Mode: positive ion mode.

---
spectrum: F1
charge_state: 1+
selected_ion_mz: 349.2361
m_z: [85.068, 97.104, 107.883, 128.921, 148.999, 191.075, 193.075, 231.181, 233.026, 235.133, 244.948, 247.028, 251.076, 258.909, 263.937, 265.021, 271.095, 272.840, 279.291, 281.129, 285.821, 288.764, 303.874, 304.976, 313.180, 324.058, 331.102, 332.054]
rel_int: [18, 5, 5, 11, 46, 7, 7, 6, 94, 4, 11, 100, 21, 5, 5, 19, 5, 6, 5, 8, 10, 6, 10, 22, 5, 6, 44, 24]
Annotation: Best ion formula, uncertain: C21H33O4+. A better scan would help confirm this. Some main peaks are unassigned, so the spectrum may be mixed. RT 127 s.

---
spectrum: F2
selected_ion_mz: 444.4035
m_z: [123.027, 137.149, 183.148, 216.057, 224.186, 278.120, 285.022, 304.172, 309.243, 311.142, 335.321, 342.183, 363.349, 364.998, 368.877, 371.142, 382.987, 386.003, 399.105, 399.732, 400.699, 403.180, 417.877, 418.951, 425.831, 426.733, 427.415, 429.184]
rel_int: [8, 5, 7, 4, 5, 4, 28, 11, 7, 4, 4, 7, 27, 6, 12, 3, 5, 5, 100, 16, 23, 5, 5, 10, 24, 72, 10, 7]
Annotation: Best ion formula, uncertain: C26H54NO4+. A better scan would help confirm this. Some main peaks are unassigned, so the spectrum may be mixed. RT 129 s.

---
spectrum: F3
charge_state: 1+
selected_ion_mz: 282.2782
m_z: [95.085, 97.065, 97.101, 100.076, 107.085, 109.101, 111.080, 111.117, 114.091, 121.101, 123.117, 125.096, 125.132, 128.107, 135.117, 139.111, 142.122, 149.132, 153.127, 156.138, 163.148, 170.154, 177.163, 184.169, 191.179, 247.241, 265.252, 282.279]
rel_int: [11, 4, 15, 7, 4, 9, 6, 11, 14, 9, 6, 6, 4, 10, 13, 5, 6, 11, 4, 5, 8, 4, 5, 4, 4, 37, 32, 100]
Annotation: A weak lead: FA 18:1 amide, C18H35NO, [M+H]+. Confidence 0.53. RT 132 s.
Peaks: 282.279 = precursor; 265.252 = C18H33O+ (NH3 lost); 247.241 = C18H31+ (H2O + NH3 lost); 184.169 = C11H22NO+ (C7H14 lost); 170.154 = C10H20NO+; 156.138 = C9H18NO+; 153.127 = C10H17O+; 149.132 = C11H17+; 142.122 = C8H16NO+; 139.111 = C9H15O+; 135.117 = C10H15+; 128.107 = C7H14NO+; 125.132 = C9H17+; 125.096 = C8H13O+; 123.117 = C9H15+; 121.101 = C9H13+; 114.091 = C6H12NO+; 111.117 = C8H15+; 111.080 = C7H11O+; 109.101 = C8H13+; 107.085 = C8H11+; 100.076 = C5H10NO+; 97.101 = C7H13+; 97.065 = C6H9O+; 95.085 = C7H11+

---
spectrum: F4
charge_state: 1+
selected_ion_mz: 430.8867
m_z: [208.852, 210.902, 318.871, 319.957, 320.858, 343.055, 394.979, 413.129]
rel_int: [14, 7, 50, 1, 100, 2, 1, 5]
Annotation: Likely inorganic or metal-containing ion. A better scan would help confirm this. Confidence 0.77. RT 134 s.

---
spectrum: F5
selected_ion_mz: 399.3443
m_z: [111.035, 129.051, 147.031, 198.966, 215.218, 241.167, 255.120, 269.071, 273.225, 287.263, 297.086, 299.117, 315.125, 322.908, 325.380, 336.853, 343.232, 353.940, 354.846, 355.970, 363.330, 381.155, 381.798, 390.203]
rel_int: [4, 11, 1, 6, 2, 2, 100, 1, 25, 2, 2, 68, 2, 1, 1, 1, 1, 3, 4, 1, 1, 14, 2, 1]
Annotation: Best ion formula, uncertain: C24H47O4+. A better scan would help confirm this. Some main peaks are unassigned, so the spectrum may be mixed. RT 135 s.

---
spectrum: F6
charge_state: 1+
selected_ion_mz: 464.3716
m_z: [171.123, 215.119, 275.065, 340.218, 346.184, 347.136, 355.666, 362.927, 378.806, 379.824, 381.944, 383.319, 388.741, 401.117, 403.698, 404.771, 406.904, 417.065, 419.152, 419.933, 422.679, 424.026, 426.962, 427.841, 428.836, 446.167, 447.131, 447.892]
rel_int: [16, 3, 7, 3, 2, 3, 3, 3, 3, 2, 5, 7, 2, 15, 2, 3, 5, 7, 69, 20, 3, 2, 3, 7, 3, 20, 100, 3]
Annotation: Ion formula C28H50NO4+; adduct and structure open. A better scan would help confirm this. Some main peaks are unassigned, so the spectrum may be mixed. RT 138 s.

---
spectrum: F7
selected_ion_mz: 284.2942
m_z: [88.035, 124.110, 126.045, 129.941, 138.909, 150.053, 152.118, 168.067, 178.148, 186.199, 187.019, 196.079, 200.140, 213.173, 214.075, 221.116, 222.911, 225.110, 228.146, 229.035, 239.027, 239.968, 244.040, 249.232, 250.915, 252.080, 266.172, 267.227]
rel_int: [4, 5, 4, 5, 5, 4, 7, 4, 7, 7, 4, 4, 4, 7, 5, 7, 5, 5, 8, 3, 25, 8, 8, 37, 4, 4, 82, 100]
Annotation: Best ion formula, uncertain: C18H38NO+. Some main peaks are unassigned, so the spectrum may be mixed. RT 141 s.

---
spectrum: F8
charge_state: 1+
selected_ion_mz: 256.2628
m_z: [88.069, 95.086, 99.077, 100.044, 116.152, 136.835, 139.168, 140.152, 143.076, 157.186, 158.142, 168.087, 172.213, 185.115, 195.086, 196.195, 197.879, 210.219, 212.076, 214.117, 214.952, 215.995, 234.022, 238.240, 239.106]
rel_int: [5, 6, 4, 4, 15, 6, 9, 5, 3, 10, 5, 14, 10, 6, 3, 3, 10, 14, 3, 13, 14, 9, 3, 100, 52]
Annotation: Best ion formula, uncertain: C16H34NO+. A better scan would help confirm this. Some main peaks are unassigned, so the spectrum may be mixed. RT 142 s.

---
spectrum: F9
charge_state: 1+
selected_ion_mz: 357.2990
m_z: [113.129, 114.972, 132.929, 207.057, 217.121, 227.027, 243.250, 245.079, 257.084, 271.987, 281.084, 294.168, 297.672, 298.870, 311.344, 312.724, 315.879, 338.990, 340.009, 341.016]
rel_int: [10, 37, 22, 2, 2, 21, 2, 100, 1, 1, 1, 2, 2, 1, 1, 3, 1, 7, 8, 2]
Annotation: Best ion formula, uncertain: C21H41O4+. A better scan would help confirm this. Some main peaks are unassigned, so the spectrum may be mixed. RT 143 s.

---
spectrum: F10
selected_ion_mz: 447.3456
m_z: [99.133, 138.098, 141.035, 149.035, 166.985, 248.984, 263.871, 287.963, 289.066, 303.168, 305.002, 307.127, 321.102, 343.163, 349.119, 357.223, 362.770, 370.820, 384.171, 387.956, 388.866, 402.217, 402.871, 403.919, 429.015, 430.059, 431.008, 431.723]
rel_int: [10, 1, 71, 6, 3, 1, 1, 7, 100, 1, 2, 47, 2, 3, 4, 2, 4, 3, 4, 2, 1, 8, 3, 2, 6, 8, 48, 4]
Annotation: Best ion formula, uncertain: C28H47O4+. A better scan would help confirm this. Some main peaks are unassigned, so the spectrum may be mixed. RT 145 s.

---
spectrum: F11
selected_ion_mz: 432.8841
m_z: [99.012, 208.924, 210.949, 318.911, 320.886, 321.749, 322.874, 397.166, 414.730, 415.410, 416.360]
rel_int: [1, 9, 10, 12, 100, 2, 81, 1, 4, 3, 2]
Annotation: Likely inorganic or metal-containing ion. Confidence 0.65. RT 146 s.

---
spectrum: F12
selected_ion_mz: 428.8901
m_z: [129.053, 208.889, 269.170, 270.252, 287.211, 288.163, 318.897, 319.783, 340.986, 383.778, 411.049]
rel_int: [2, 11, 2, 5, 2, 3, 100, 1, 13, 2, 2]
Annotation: Likely inorganic or metal-containing ion. Confidence 0.80. RT 147 s.

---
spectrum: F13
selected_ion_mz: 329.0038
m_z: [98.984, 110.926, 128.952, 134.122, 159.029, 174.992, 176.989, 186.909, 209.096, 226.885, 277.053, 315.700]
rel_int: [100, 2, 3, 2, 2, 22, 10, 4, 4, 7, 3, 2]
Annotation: Likely inorganic or metal-containing ion. Confidence 0.80. RT 152 s.

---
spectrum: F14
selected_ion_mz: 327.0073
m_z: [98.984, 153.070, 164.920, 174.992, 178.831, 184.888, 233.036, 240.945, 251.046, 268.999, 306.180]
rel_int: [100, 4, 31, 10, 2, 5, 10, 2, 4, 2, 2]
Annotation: Best ion formula, uncertain: C9H19Cl3O4P+. Confidence 0.57. RT 154 s.
Candidates for C9H18Cl3O4P [M+H]+, with the chance of each: Tris(1-chloro-2-propyl)phosphate, CC(CCl)OP(=O)(OC(C)CCl)OC(C)CCl (20%); something else (80%)

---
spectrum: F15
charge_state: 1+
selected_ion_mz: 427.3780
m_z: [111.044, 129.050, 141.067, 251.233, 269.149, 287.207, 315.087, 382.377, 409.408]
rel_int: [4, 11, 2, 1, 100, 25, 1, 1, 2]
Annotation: Ion formula C26H51O4+; adduct and structure open. A better scan would help confirm this. Some main peaks are unassigned, so the spectrum may be mixed. RT 162 s.

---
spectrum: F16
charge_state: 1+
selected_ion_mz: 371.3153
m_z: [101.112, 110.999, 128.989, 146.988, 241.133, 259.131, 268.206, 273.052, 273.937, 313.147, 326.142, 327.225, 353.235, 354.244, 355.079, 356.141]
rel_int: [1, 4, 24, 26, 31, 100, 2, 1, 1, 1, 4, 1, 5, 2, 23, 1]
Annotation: Best ion formula, uncertain: C22H43O4+. A better scan would help confirm this. Some main peaks are unassigned, so the spectrum may be mixed. RT 163 s.

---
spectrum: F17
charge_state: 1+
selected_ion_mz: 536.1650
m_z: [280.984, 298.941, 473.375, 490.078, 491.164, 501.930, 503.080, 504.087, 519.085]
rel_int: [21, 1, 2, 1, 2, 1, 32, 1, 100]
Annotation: Likely siloxane background ion. A better scan would help confirm this. Confidence 0.93. RT 165 s.

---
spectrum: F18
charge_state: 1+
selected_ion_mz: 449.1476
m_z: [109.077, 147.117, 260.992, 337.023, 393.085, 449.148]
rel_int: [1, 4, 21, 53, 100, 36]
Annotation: Best ion formula, uncertain: C19H31O8P2+. A better scan would help confirm this. Confidence 0.71. RT 168 s.
Candidates for C19H30O8P2 [M+H]+, with the chance of each: CC(C)(C)c1ccc(OP2(=O)OCC3(COP(=O)(O)OC3)CO2)c(C(C)(C)C)c1 (32%); something else (68%)
Peaks: 449.148 = precursor; 393.085 = C15H23O8P2+ (C4H8 lost); 337.023 = C11H15O8P2+; 260.992 = C5H11O8P2+; 147.117 = C11H15+

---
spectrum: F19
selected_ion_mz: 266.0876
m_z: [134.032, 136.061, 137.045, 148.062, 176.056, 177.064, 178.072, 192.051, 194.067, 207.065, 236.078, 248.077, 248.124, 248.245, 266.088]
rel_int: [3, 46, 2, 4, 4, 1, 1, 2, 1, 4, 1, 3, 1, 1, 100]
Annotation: [M+H]+ of C10H11N5O4; best candidate, uncertain: Adenosine dialdehyde, Nc1ncnc2c1ncn2C(C=O)OC(C=O)CO. Confidence 0.54. RT 173 s.
Candidates for C10H11N5O4 [M+H]+, with the chance of each: Adenosine dialdehyde, Nc1ncnc2c1ncn2C(C=O)OC(C=O)CO (54%); 5'-dehydroadenosine, Nc1ncnc2c1ncn2C1OC(C=O)C(O)C1O (10%); something else (36%)
Peaks: 266.088 = precursor; 248.077 = C10H10N5O3+ (H2O lost); 192.051 = C7H6N5O2+ (C3H6O2 lost); 176.056 = C7H6N5O+ (C3H6O3 lost); 148.062 = C6H6N5+; 136.061 = C5H6N5+

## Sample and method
Species: Mus musculus
MS platform: LTQ Orbitrap Velos
Study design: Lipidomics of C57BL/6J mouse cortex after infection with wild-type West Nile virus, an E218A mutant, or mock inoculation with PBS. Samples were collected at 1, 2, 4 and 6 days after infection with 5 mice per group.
Strain: C57BL/6J
Treatment: mock (PBS)
Material: brain cortex
Method: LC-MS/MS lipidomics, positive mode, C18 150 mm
Time: 1 days
Extract: MPLEx chloroform/methanol, lipid phase
Data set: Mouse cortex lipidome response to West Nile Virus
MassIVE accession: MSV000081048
